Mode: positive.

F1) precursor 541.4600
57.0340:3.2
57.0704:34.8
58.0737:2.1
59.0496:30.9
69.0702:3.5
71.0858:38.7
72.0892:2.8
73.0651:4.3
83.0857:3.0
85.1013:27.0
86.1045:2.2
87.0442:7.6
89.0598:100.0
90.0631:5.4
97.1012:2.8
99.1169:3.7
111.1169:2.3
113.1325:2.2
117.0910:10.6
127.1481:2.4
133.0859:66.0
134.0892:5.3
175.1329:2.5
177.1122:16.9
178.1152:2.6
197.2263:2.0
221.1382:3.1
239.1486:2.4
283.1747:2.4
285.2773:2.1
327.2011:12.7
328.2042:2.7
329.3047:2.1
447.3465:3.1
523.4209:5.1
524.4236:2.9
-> Low-mass fragments fit 89.0598 C4H9O2+, 87.0442 C4H7O2+, 85.1013 C6H13+, 71.0858 C5H11+, 59.0496 C3H7O+, 57.0704 C4H9+. Commonly read as 89.0598 (polyethylene glycol unit), though other structures fit. It comes off at 4.9 min.

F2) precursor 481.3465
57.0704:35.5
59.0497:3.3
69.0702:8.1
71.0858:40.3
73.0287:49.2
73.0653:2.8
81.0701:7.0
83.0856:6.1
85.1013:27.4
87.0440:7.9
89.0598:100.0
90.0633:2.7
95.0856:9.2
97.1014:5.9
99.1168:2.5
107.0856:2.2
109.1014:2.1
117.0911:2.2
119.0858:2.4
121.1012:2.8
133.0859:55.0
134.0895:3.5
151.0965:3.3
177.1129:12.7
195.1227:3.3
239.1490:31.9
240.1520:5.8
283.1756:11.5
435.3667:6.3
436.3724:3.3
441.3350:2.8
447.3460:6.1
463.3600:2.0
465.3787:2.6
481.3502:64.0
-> Low-mass fragments fit 97.1014 C7H13+, 95.0856 C7H11+, 89.0598 C4H9O2+, 87.0440 C4H7O2+, 85.1013 C6H13+, 83.0856 C6H11+, 81.0701 C6H9+, 73.0287 C3H5O2+, 71.0858 C5H11+, 69.0702 C5H9+, 57.0704 C4H9+. Commonly read as 89.0598 (polyethylene glycol unit), though other structures fit. It comes off at 5.4 min.

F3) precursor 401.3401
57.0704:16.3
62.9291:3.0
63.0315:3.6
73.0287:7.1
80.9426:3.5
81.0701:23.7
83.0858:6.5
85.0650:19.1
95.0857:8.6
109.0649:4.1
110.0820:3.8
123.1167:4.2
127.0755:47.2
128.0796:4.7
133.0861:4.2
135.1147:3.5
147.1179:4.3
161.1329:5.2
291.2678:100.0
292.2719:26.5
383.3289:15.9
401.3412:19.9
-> Best ion formula, uncertain: C27H45O2+. It comes off at 5.6 min.
Peak assignments: 57.0704: C4H9+; 73.0287: C3H5O2+; 81.0701: C6H9+; 83.0858: C6H11+; 85.0650: C5H9O+; 95.0857: C7H11+; 109.0649: C7H9O+; 123.1167: C9H15+; 127.0755: C7H11O2+; 147.1179: C11H15+; 161.1329: C12H17+; 291.2678: C20H35O+; 383.3289: C27H43O+; 401.3412: precursor

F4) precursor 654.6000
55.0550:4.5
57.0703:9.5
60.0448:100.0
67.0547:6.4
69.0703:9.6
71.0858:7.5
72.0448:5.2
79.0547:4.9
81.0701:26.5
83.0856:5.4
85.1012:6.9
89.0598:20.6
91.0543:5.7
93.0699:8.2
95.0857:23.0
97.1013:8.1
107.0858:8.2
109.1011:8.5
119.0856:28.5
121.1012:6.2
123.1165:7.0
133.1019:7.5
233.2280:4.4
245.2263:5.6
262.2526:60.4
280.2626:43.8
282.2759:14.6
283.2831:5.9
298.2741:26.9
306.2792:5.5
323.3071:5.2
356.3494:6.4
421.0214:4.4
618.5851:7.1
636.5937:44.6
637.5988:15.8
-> Tentatively the lipid Cer 40:1;O4 (C40H79NO5, [M+H]+). It comes off at 6.0 min.
Peak assignments: 55.0550: C4H7+; 57.0703: C4H9+; 60.0448: C2H6NO+; 67.0547: C5H7+; 69.0703: C5H9+; 71.0858: C5H11+; 72.0448: C3H6NO+; 79.0547: C6H7+; 81.0701: C6H9+; 83.0856: C6H11+; 85.1012: C6H13+; 91.0543: C7H7+; 93.0699: C7H9+; 95.0857: C7H11+; 97.1013: C7H13+; 107.0858: C8H11+; 109.1011: C8H13+; 119.0856: C9H11+; 121.1012: C9H13+; 123.1165: C9H15+; 133.1019: C10H13+; 233.2280: C17H29+; 245.2263: C18H29+; 262.2526: C18H32N+; 280.2626: C18H34NO+; 298.2741: C18H36NO2+; 306.2792: C20H36NO+; 618.5851: C40H76NO3+; 636.5937: C40H78NO4+

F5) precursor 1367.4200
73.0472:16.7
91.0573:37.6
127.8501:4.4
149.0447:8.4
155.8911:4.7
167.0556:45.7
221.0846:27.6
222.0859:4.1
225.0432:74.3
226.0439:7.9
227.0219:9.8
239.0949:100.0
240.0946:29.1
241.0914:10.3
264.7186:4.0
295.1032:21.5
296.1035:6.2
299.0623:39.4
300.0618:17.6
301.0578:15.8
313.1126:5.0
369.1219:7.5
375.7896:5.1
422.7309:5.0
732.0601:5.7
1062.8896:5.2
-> Reads as siloxane background ion. It comes off at 6.1 min.

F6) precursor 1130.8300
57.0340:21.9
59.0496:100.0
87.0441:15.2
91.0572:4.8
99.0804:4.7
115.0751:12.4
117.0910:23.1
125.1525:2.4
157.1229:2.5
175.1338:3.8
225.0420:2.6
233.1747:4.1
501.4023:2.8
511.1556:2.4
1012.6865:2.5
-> Low-mass fragments fit 87.0441 C4H7O2+, 59.0496 C3H7O+, 57.0340 C3H5O+. It comes off at 6.4 min.

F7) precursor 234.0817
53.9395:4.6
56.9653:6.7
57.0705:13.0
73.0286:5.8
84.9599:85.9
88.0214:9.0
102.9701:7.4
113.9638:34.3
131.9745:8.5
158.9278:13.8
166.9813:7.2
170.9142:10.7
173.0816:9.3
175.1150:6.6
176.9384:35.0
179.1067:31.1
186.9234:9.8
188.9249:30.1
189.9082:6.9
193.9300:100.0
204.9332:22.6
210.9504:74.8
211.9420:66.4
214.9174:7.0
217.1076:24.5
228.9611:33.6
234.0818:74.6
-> Low-mass fragments fit 57.0705 C4H9+. It comes off at 8.1 min.

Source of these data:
Species: Homo sapiens
Instrument: Q Exactive
Run details: time: day 2; material: oral cavity swab; method: C18 reverse phase, positive ESI, Q Exactive; extract: ethanol-water (9:1)
MassIVE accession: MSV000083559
